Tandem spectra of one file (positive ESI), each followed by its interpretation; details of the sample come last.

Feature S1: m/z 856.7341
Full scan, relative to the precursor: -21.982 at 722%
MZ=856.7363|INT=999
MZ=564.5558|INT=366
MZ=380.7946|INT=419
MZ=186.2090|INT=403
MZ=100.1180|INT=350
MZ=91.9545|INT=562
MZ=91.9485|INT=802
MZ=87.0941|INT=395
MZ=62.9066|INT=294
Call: Ion formula probably C52H99NNaO6+. This ion alone may not settle the call. Some main peaks are unassigned, so the spectrum may be mixed. It comes off at 20.9 min. Energy setting: 27.5.

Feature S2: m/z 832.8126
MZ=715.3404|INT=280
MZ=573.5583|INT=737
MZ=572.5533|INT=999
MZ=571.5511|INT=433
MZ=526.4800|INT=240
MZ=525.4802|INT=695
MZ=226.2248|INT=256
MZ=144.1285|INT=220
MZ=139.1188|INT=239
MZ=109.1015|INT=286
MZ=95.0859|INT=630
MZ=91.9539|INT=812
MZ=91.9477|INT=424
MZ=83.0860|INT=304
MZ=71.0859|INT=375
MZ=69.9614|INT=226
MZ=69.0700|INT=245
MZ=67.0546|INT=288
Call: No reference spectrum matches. Formula: undetermined. Fragments with one fitting formula: 109.1015 C8H13+, 95.0859 C7H11+, 83.0860 C6H11+, 71.0859 C5H11+, 69.0700 C5H9+, 67.0546 C5H7+. It comes off at 20.9 min. Energy setting: 27.5.

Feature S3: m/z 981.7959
MZ=981.7897|INT=999 "C63H106NaO6+ (precursor)"
MZ=682.5814|INT=116
MZ=681.5704|INT=109
MZ=677.5563|INT=140 "C45H73O4+"
MZ=603.5246|INT=239
MZ=247.2449|INT=96
MZ=133.1019|INT=119 "C10H13+"
MZ=123.1173|INT=120 "C9H15+"
MZ=121.1015|INT=186 "C9H13+"
MZ=109.1017|INT=142 "C8H13+"
MZ=97.1016|INT=140 "C7H13+"
MZ=95.0859|INT=407 "C7H11+"
MZ=93.0703|INT=136 "C7H9+"
MZ=91.9494|INT=328
MZ=82.0737|INT=113
MZ=81.0701|INT=323 "C6H9+"
MZ=79.0543|INT=115 "C6H7+"
MZ=69.0700|INT=114 "C5H9+"
Call: Ion formula probably C63H106NaO6+. The spectrum may be mixed. It comes off at 20.9 min. Energy setting: 27.5.

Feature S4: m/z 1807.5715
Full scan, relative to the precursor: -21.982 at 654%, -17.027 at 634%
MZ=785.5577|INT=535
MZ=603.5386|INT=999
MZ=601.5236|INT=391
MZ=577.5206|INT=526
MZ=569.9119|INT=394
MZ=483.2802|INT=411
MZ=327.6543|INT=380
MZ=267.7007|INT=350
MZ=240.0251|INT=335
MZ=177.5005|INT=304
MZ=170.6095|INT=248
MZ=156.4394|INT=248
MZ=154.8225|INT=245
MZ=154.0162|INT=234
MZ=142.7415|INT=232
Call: The ion is C116H208NO12+. This ion alone may not settle the call. Some main peaks are unassigned, so the spectrum may be mixed. It comes off at 20.9 min. Energy setting: 27.5.

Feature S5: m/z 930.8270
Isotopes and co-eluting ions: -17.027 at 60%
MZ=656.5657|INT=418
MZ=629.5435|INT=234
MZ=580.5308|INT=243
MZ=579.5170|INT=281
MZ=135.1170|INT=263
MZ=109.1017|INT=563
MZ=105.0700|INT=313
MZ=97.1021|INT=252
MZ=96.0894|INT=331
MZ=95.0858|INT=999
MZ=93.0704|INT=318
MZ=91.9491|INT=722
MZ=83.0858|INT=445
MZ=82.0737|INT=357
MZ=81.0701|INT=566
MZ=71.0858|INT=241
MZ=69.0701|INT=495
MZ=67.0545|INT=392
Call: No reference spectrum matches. Formula: undetermined. Fragments with one fitting formula: 135.1170 C10H15+, 109.1017 C8H13+, 105.0700 C8H9+, 97.1021 C7H13+, 95.0858 C7H11+, 93.0704 C7H9+, 83.0858 C6H11+, 81.0701 C6H9+, 71.0858 C5H11+, 69.0701 C5H9+, 67.0545 C5H7+. It comes off at 21.0 min. Energy setting: 27.5.

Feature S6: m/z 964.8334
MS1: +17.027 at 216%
MZ=879.7366|INT=166
MZ=866.9434|INT=135
MZ=651.7988|INT=119
MZ=643.5641|INT=222 "C42H75O4+"
MZ=617.5513|INT=309 "C40H73O4+"
MZ=321.8606|INT=144
MZ=149.1326|INT=164 "C11H17+"
MZ=135.1178|INT=147 "C10H15+"
MZ=123.1173|INT=169 "C9H15+"
MZ=121.1014|INT=145 "C9H13+"
MZ=97.1017|INT=242 "C7H13+"
MZ=95.0860|INT=306 "C7H11+"
MZ=91.9504|INT=999
MZ=83.0859|INT=168 "C6H11+"
MZ=81.0702|INT=385 "C6H9+"
MZ=80.9484|INT=150
MZ=69.0703|INT=143 "C5H9+"
MZ=67.0546|INT=312 "C5H7+"
Call: Ion formula probably C62H110NO6+. It comes off at 20.9 min. Energy setting: 27.5.

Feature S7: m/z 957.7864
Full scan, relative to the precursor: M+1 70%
MZ=957.7918|INT=999 "C61H106NaO6+ (precursor)"
MZ=701.5488|INT=68 "C45H74NaO4+"
MZ=677.5500|INT=32
MZ=675.5340|INT=132
MZ=653.5501|INT=69
MZ=647.5060|INT=31
MZ=625.5165|INT=86
MZ=603.5396|INT=45 "C39H71O4+"
MZ=599.5019|INT=33
MZ=577.5237|INT=35 "C37H69O4+"
MZ=135.1177|INT=21 "C10H15+"
MZ=109.1020|INT=27 "C8H13+"
MZ=95.0863|INT=44 "C7H11+"
MZ=91.9485|INT=29
MZ=83.0862|INT=26 "C6H11+"
MZ=81.0705|INT=46 "C6H9+"
MZ=69.0704|INT=23 "C5H9+"
MZ=67.0549|INT=34 "C5H7+"
Call: Ion formula probably C61H106NaO6+. It comes off at 21.0 min. Energy setting: 27.5.

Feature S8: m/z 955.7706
MZ=955.7745|INT=999 "C61H104NaO6+ (precursor)"
MZ=656.5605|INT=283
MZ=655.5564|INT=333
MZ=605.5411|INT=274
MZ=135.1174|INT=397 "C10H15+"
MZ=123.1173|INT=307 "C9H15+"
MZ=121.1016|INT=422 "C9H13+"
MZ=109.1017|INT=495 "C8H13+"
MZ=97.1014|INT=559 "C7H13+"
MZ=96.0894|INT=379
MZ=95.0858|INT=973 "C7H11+"
MZ=93.0703|INT=324 "C7H9+"
MZ=83.0858|INT=558 "C6H11+"
MZ=81.0702|INT=818 "C6H9+"
MZ=79.0546|INT=279 "C6H7+"
MZ=71.0858|INT=319 "C5H11+"
MZ=69.0701|INT=442 "C5H9+"
MZ=67.0546|INT=572 "C5H7+"
Call: Ion formula probably C61H104NaO6+. The spectrum may be mixed. It comes off at 21.0 min. Energy setting: 27.5.

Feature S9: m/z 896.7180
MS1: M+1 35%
MZ=575.5071|INT=194 "C37H67O4+"
MZ=522.8299|INT=146
MZ=305.8514|INT=129
MZ=265.2727|INT=712
MZ=264.2689|INT=999 "C18H34N+"
MZ=95.0858|INT=288 "C7H11+"
MZ=91.9502|INT=564
MZ=81.0704|INT=220 "C6H9+"
MZ=73.0336|INT=110
MZ=69.0701|INT=163 "C5H9+"
MZ=67.0547|INT=219 "C5H7+"
Call: Ion formula probably C52H98NO10+. It comes off at 20.9 min. Energy setting: 27.5.
Possible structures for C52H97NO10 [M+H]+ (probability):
CCCCCCCCCCCCCC=CC(O)C(COC1OC(CO)C(O)C(O)C1O)NC(=O)CCCCCCCC=CCCCCOC(=O)CCCCCCCCCCCCC, p=17%
CCCCCC=CCCC=CC(O)C(COC1OC(CO)C(O)C(O)C1O)NC(=O)CCCCCCCCCCCCCCCCCOC(=O)CCCCCCCCCCCCC, p=3%
none of these, p=80%

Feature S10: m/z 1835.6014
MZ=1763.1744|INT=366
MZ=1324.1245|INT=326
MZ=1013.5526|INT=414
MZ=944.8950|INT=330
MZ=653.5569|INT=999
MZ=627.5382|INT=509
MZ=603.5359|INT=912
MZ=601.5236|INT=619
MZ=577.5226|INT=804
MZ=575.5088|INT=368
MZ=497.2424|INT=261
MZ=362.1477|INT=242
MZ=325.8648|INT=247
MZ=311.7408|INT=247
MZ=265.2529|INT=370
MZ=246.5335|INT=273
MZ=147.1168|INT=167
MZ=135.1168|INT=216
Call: Ion formula probably C118H212NO12+. This ion alone may not settle the call. Some main peaks are unassigned, so the spectrum may be mixed. It comes off at 20.9 min. Energy setting: 27.5.

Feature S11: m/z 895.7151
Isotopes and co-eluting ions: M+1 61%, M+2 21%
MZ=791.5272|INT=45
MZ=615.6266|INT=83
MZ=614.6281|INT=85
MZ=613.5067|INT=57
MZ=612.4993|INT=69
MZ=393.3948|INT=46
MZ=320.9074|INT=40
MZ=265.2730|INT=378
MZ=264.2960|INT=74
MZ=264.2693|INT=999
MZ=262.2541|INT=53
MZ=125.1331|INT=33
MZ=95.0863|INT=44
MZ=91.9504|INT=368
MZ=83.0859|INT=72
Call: The ion is C55H100KO6+. This ion alone may not settle the call. Some main peaks are unassigned, so the spectrum may be mixed. It comes off at 20.9 min. Energy setting: 27.5.

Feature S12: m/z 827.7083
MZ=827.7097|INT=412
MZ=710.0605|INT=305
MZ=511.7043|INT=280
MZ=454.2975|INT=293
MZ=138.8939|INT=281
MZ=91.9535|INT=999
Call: The ion is C51H96NaO6+. This scan alone may not settle the call. Some main peaks are unassigned, so the spectrum may be mixed. It comes off at 20.9 min. Energy setting: 27.5.

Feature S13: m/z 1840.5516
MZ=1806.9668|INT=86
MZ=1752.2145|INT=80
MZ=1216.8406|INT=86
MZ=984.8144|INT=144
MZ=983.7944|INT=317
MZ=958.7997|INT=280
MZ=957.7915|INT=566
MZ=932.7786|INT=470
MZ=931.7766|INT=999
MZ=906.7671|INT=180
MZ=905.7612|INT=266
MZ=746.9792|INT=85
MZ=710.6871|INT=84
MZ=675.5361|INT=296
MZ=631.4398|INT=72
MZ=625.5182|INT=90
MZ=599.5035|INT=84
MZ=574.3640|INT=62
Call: The ion is C118H208NaO12+. This ion alone may not settle the call. Some main peaks are unassigned, so the spectrum may be mixed. It comes off at 20.9 min. Energy setting: 27.5.

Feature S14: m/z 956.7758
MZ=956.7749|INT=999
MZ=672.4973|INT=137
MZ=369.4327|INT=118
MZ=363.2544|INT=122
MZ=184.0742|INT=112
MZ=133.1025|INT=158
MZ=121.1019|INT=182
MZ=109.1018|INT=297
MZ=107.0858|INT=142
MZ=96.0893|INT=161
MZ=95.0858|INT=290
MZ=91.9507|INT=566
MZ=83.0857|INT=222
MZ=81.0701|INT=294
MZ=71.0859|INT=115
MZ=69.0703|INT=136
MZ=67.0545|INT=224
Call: The ion is C61H104NaO6+. What was isolated is the M+1 isotope of that ion. The spectrum may be mixed. It comes off at 21.0 min. Energy setting: 27.5.

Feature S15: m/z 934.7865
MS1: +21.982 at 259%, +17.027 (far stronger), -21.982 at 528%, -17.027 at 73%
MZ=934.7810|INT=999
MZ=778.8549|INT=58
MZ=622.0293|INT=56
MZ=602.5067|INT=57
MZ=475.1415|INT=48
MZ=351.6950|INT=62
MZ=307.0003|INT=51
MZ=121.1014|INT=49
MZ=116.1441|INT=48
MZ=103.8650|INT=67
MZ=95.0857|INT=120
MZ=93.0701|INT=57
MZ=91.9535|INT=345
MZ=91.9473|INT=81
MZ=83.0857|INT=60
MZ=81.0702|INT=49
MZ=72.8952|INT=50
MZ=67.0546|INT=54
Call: Ion formula probably C60H104NO6+. It comes off at 20.9 min. Energy setting: 27.5.

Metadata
Organism or sample type: Mus musculus
Acquired on: Thermo Q Exactive Orbitrap
Material: blood plasma
Medium: high-fat diet
Treatment: dimethyl fumarate
Sample: diet: HFD
Study: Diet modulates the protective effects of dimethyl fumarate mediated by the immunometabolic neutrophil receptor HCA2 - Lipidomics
